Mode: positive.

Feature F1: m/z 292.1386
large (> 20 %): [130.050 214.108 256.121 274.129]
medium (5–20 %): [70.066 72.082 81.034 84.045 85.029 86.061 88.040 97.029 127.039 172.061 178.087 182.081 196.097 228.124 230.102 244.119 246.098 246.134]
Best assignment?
Ion C12H22NO7+, likely [M+H]+ of C12H21NO7; structure open. Estimated probability 0.73. Observed at 250 s.
Peaks: 274.129: C12H20NO6+ loss of H2O; 246.134: C11H20NO5+ loss of CH2O2; 246.098: C10H16NO6+ loss of C2H6O; 244.119: C11H18NO5+ loss of CH4O2; 228.124: C11H18NO4+ loss of CH2O2 + H2O; 214.108: C10H16NO4+ loss of C2H6O3; 182.081: C9H12NO3+ loss of C3H10O4; 178.087: C10H12NO2+ loss of C2H10O5; 172.061: C7H10NO4+ loss of C5H12O3; 130.050: C5H8NO3+ loss of C7H14O4; 127.039: C6H7O3+ loss of C6H15NO4; 97.029: C5H5O2+ loss of C7H17NO5; 88.040: C3H6NO2+; 86.061: C4H8NO+; 85.029: C4H5O2+; 84.045: C4H6NO+; 81.034: C5H5O+; 72.082: C4H10N+; 70.066: C4H8N+

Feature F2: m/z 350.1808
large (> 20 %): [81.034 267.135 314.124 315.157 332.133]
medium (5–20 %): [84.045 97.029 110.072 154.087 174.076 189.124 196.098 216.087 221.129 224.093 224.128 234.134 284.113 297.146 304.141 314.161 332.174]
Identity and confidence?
Mass differences fit 2 H2O to 314.161, C2H6O to 304.141. Fragments with one fitting formula: 154.087 C8H12NO2+, 110.072 C5H8N3+, 97.029 C5H5O2+, 84.045 C4H6NO+, 81.034 C5H5O+. Formula: undetermined. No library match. Observed at 251 s.

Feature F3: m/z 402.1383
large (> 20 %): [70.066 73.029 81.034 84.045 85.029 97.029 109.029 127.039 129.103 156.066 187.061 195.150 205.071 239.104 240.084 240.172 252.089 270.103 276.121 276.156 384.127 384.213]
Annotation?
Fragments with one fitting formula: 156.066 C7H10NO3+, 129.103 C6H13N2O+, 127.039 C6H7O3+, 109.029 C6H5O2+, 97.029 C5H5O2+, 85.029 C4H5O2+, 84.045 C4H6NO+, 81.034 C5H5O+, 73.029 C3H5O2+. Formula: undetermined. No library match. Observed at 251 s.

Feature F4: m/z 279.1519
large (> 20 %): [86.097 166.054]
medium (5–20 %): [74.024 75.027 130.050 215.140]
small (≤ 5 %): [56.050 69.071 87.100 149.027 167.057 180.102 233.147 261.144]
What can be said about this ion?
Fragments with one fitting formula: 86.097 C5H12N+, 74.024 C2H4NO2+. Formula: undetermined. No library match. Observed at 251 s.

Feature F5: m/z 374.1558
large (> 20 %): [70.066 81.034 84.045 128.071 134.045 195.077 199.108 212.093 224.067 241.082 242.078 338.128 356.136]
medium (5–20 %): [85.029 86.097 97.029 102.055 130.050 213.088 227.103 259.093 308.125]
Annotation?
Fragments with one fitting formula: 130.050 C5H8NO3+, 128.071 C6H10NO2+, 102.055 C4H8NO2+, 97.029 C5H5O2+, 86.097 C5H12N+, 85.029 C4H5O2+, 84.045 C4H6NO+, 70.066 C4H8N+. Formula: undetermined. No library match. Observed at 251 s.

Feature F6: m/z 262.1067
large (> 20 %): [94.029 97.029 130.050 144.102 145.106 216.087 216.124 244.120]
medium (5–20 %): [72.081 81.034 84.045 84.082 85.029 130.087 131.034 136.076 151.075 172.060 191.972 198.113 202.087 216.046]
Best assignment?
Mass differences fit C2H4O2 to 202.087. Fragments with one fitting formula: 144.102 C7H14NO2+, 130.087 C6H12NO2+, 130.050 C5H8NO3+, 97.029 C5H5O2+, 94.029 C5H4NO+, 85.029 C4H5O2+, 84.082 C5H10N+, 84.045 C4H6NO+, 81.034 C5H5O+, 72.081 C4H10N+. Formula: undetermined. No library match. Observed at 252 s.

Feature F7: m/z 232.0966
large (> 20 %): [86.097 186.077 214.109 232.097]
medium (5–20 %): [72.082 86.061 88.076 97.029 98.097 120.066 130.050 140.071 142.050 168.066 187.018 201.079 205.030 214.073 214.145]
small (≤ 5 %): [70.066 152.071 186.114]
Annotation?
Ion formula probably C13H14NO3+. The call may need more than this one scan. Observed at 252 s.

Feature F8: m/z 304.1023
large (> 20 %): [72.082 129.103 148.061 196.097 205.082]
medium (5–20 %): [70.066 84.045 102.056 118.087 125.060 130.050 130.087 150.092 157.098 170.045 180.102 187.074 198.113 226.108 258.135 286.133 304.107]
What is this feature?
Fragments with one fitting formula: 157.098 C7H13N2O2+, 150.092 C9H12NO+, 148.061 C5H10NO4+, 130.087 C6H12NO2+, 130.050 C5H8NO3+, 129.103 C6H13N2O+, 125.060 C7H9O2+, 118.087 C5H12NO2+, 102.056 C4H8NO2+, 84.045 C4H6NO+, 72.082 C4H10N+. Formula: undetermined. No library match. Observed at 253 s.

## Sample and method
Source given for the study: cereal vinegar sediment (food)
MS platform: Q Exactive HF-X
Study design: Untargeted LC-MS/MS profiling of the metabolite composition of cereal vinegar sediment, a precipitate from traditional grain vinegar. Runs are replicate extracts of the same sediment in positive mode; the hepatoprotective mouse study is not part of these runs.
This injection: extract: 80% methanol; method: positive mode, HSS T3, Q Exactive HF-X; material: cereal vinegar sediment
Title: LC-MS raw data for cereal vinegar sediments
Tags: cereal vinegar sediment, LC-MS
